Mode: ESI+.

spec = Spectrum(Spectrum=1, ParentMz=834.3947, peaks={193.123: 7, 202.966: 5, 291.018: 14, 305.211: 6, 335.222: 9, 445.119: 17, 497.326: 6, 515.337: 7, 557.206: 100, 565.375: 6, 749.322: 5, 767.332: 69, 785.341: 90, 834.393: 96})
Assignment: Ion formula probably C41H66Cl2NO12+. (p = 0.57). RT = 544 s.
Possible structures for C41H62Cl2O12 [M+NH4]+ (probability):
- COC1CC(CC2OC(C(C)C(=O)O)C(C)CC2C)OC2(OC(C)(C3CCC(C)(C(O)C(OC)C(C)OC(=O)c4c(C)c(Cl)cc(Cl)c4O)O3)CC2C)C1C (0.20)
- none of these (0.80)
Annotated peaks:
- m/z 193.123 C12H17O2+
- m/z 291.018 C12H13Cl2O4+
- m/z 305.211 C19H29O3+
- m/z 335.222 C20H31O4+
- m/z 557.206 C28H39Cl2O7+
- m/z 565.375 C32H53O8+
- m/z 749.322 C40H55Cl2O9+
- m/z 767.332 C40H57Cl2O10+
- m/z 785.341 C40H59Cl2O11+
- m/z 834.393 C41H66Cl2NO12+ precursor

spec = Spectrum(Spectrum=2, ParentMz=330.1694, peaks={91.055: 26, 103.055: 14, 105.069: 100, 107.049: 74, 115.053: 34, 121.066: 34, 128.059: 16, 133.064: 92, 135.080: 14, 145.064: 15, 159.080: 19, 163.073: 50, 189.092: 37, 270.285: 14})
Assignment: Tentatively c1cc(OCC2CO2)ccc1Cc1ccc(OCC2CO2)cc1 or a related isomer (C19H20O4, [M+NH4]+). (p = 0.55). RT = 541 s.
Possible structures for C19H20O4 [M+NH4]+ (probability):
- c1cc(OCC2CO2)ccc1Cc1ccc(OCC2CO2)cc1 (0.30)
- c1ccc(OCC2CO2)c(Cc2ccccc2OCC2CO2)c1 (0.12)
- c1ccc(OCC2CO2)c(Cc2ccc(OCC3CO3)cc2)c1 (0.07)
- none of these (0.51)
Annotated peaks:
- m/z 91.055 C7H7+
- m/z 103.055 C8H7+
- m/z 105.069 C8H9+
- m/z 107.049 C7H7O+
- m/z 115.053 C9H7+
- m/z 121.066 C8H9O+
- m/z 133.064 C9H9O+
- m/z 135.080 C9H11O+
- m/z 145.064 C10H9O+
- m/z 159.080 C11H11O+
- m/z 189.092 C12H13O2+

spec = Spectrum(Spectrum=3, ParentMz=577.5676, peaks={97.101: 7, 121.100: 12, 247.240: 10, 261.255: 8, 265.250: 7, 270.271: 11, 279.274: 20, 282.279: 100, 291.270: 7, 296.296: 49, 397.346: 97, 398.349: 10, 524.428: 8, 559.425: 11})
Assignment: Fragments with one fitting formula: 97.101 C7H13+. RT = 545 s

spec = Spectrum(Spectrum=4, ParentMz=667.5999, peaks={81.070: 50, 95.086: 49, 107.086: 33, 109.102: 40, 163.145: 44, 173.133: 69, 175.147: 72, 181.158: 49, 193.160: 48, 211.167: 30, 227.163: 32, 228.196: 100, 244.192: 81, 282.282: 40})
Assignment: Fragments with one fitting formula: 109.102 C8H13+, 107.086 C8H11+, 95.086 C7H11+, 81.070 C6H9+. Formula candidates: C40H79N2O5+ (88% of fragment height). RT = 540 s

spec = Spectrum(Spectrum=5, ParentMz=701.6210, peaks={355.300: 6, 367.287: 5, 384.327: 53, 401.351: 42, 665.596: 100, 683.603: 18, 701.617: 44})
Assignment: Tentatively CCCCCCC(O)CCCCCCCCCCC(=O)NCc1cccc(CNC(=O)CCCCCCCCCCC(O)CCCCCC)c1 or a related isomer (C44H80N2O4, [M+H]+). Class: Fatty Acyls. (p = 0.55). RT = 540 s.
Possible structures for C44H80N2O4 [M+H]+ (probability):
- CCCCCCC(O)CCCCCCCCCCC(=O)NCc1cccc(CNC(=O)CCCCCCCCCCC(O)CCCCCC)c1 (0.55)
- CCCCCCC(O)CCCCCCCCCCC(=O)NCc1ccc(CNC(=O)CCCCCCCCCCC(O)CCCCCC)cc1 (0.05)
- none of these (0.40)
Annotated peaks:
- m/z 355.300 C25H39O+
- m/z 367.287 C22H39O4+
- m/z 384.327 C26H42NO+
- m/z 665.596 C44H77N2O2+
- m/z 701.617 C44H81N2O4+ precursor

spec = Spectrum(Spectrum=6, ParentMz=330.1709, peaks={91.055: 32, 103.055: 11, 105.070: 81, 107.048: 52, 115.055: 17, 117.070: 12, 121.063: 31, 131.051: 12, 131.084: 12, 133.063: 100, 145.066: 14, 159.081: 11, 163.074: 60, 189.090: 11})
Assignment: Composition C19H24NO4+; not identified further. (p = 1.00). RT = 540 s.
Annotated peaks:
- m/z 91.055 C7H7+
- m/z 103.055 C8H7+
- m/z 105.070 C8H9+
- m/z 107.048 C7H7O+
- m/z 115.055 C9H7+
- m/z 117.070 C9H9+
- m/z 131.051 C9H7O+
- m/z 145.066 C10H9O+
- m/z 159.081 C11H11O+
- m/z 189.090 C12H13O2+

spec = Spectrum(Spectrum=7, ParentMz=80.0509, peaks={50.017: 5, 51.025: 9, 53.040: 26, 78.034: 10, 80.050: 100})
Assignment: Composition C5H6N+; not identified further. RT = 539 s

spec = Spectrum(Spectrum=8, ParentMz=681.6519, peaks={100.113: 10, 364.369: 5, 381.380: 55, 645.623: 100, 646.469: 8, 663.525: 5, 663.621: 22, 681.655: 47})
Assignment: Composition C42H85N2O4+; not identified further. This scan alone may not settle the call. RT = 540 s

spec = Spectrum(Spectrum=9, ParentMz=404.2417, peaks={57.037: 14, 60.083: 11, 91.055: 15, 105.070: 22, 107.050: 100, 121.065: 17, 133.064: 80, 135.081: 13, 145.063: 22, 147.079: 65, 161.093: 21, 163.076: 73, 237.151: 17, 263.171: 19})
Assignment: Likely formula C23H33NO5 ([M+H]+, ion C23H34NO5+). (p = 0.86). RT = 543 s.
Annotated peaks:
- m/z 91.055 C7H7+
- m/z 105.070 C8H9+
- m/z 107.050 C7H7O+
- m/z 121.065 C8H9O+
- m/z 133.064 C9H9O+
- m/z 135.081 C9H11O+
- m/z 147.079 C10H11O+
- m/z 163.076 C10H11O2+
- m/z 237.151 C14H21O3+

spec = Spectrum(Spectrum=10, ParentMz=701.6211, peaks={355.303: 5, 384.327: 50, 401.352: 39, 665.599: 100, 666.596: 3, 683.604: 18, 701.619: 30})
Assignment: Tentatively CCCCCCC(O)CCCCCCCCCCC(=O)NCc1cccc(CNC(=O)CCCCCCCCCCC(O)CCCCCC)c1 or a related isomer (C44H80N2O4, [M+H]+). Class: Fatty Acyls. (p = 0.55). RT = 539 s.
Possible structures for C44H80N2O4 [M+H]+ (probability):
- CCCCCCC(O)CCCCCCCCCCC(=O)NCc1cccc(CNC(=O)CCCCCCCCCCC(O)CCCCCC)c1 (0.55)
- CCCCCCC(O)CCCCCCCCCCC(=O)NCc1ccc(CNC(=O)CCCCCCCCCCC(O)CCCCCC)cc1 (0.05)
- none of these (0.40)
Annotated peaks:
- m/z 355.303 C25H39O+
- m/z 384.327 C26H42NO+
- m/z 401.352 C26H45N2O+
- m/z 665.599 C44H77N2O2+
- m/z 701.619 C44H81N2O4+ precursor

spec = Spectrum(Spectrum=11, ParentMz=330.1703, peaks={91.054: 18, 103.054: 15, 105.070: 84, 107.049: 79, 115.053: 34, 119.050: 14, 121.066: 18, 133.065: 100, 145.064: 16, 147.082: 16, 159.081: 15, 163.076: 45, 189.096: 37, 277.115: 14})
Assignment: Tentatively c1cc(OCC2CO2)ccc1Cc1ccc(OCC2CO2)cc1 or a related isomer (C19H20O4, [M+NH4]+). (p = 0.56). RT = 538 s.
Possible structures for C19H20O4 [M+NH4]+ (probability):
- c1cc(OCC2CO2)ccc1Cc1ccc(OCC2CO2)cc1 (0.30)
- c1ccc(OCC2CO2)c(Cc2ccccc2OCC2CO2)c1 (0.12)
- c1ccc(OCC2CO2)c(Cc2ccc(OCC3CO3)cc2)c1 (0.07)
- none of these (0.51)
Annotated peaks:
- m/z 91.054 C7H7+
- m/z 103.054 C8H7+
- m/z 105.070 C8H9+
- m/z 107.049 C7H7O+
- m/z 115.053 C9H7+
- m/z 119.050 C8H7O+
- m/z 121.066 C8H9O+
- m/z 133.065 C9H9O+
- m/z 145.064 C10H9O+
- m/z 147.082 C10H11O+
- m/z 159.081 C11H11O+
- m/z 163.076 C10H11O2+

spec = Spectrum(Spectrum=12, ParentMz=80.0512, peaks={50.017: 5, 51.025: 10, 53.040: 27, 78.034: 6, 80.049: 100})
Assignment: Composition C5H6N+; not identified further. RT = 544 s

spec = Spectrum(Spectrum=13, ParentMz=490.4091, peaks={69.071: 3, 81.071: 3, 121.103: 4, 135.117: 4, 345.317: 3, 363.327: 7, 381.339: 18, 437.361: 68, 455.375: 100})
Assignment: Tentatively the lipid MG 24:1;O2 (C27H52O6, [M+NH4]+). (p = 0.54). RT = 541 s.
Annotated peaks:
- m/z 135.117 C10H15+
- m/z 363.327 C24H43O2+
- m/z 381.339 C24H45O3+
- m/z 437.361 C27H49O4+
- m/z 455.375 C27H51O5+

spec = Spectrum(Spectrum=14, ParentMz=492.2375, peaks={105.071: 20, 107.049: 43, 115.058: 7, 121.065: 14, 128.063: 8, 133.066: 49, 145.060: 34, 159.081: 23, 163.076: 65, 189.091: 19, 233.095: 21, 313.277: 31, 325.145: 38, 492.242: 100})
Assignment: Likely formula C29H30O6 ([M+NH4]+, ion C29H34NO6+). (p = 0.94). RT = 537 s.
Possible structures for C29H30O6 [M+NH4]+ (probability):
- c1ccc(OCC2CO2)c(Cc2cccc(Cc3ccccc3OCC3CO3)c2OCC2CO2)c1 (0.09)
- CC(c1ccc(OCC2CO2)cc1)(c1ccc(OCC2CO2)cc1)c1ccc(OCC2CO2)cc1 (0.06)
- c1cc(OCC2CO2)ccc1Cc1ccc(Cc2ccc(OCC3CO3)cc2)c(OCC2CO2)c1 (0.04)
- none of these (0.81)
Annotated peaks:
- m/z 105.071 C8H9+
- m/z 107.049 C7H7O+
- m/z 121.065 C8H9O+
- m/z 133.066 C9H9O+
- m/z 159.081 C11H11O+
- m/z 163.076 C10H11O2+
- m/z 189.091 C12H13O2+
- m/z 233.095 C17H13O+
- m/z 325.145 C20H21O4+
- m/z 492.242 C29H34NO6+ precursor

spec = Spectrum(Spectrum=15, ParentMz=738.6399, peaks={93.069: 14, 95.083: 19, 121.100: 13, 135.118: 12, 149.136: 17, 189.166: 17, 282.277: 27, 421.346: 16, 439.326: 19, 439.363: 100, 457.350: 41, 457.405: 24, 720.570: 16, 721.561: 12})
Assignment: Ion formula probably C48H84NO4+. (p = 0.67). RT = 538 s.
Annotated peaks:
- m/z 93.069 C7H9+
- m/z 121.100 C9H13+
- m/z 135.118 C10H15+
- m/z 189.166 C14H21+
- m/z 421.346 C30H45O+
- m/z 439.326 C29H43O3+
- m/z 457.405 C31H53O2+

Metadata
Source given for the study: unidentified soil organisms
Acquired on: TripleTOF 5600
Run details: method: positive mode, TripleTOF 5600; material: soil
Study: Nitrogen deposition soil samples
